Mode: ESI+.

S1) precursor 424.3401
++ (10 to 30%): 339.2653 [C24H35O+] 261.1826 229.1918 [C17H25+] 209.1534 [C13H21O2+] 201.1604 [C15H21+] 187.1446 177.1593 175.1465 [C13H19+] 173.1314 [C13H17+] 161.1295 159.1142 [C12H15+] 147.1160 [C11H15+] 133.0999 [C10H13+] 109.1012 [C8H13+]
+++ (30 to 70%): 372.2955 215.1774 [C16H23+] 107.0851 [C8H11+]
++++ (over 70%): 371.2895 [C25H39O2+]
ID: C25H46NO4+; most likely C25H42O4 as [M+NH4]+. No structure assigned. Likely class: Steroids and steroid derivatives. Estimated probability 0.72. It comes off at 7.3 min.
Structure candidates for C25H42O4 [M+NH4]+, most likely first: 16% COC(=O)CCC(C)C1CCC2C3C(O)CC4CC(O)CCC4(C)C3CCC12C | 13% Methyl Deoxycholate, COC(=O)CCC(C)C1CCC2C3CCC4CC(O)CCC4(C)C3CC(O)C12C | 8% CC(CCC(=O)O)C1CCC2C3(C)CCC4CC(O)CCC4(C)C3CC(O)C12C | 4% COC1CCC2(C)C(C1)CC(O)C1C2CCC2(C)C(C(C)CCC(=O)O)CCC12 | 59% not listed

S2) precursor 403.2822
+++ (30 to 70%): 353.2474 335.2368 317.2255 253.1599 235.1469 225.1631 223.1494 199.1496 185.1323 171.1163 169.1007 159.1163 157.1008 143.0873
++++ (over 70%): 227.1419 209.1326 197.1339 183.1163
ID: Best ion formula, uncertain: C25H39O4+. Another ion of the same compound would help confirm this. It comes off at 5.8 min.

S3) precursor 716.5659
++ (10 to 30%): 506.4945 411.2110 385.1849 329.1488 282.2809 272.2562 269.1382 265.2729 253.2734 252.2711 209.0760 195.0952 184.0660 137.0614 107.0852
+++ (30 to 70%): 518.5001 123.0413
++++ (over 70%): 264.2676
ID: Tentatively the lipid HexCer 34:0;O4 (C40H79NO10, [M+H-H2O]+). It comes off at 10.5 min.

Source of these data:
Source: Mus musculus
Acquired on: maXis
Preparation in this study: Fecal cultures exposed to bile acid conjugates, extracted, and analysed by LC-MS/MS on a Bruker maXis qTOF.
Sample metadata: material: fecal culture; dose: 50 uM; method: LC-MS maXis; treatment: Gly-conjugated bile acid
Dataset: Fecul Cultures with Microbially Conjugated Bile Acids
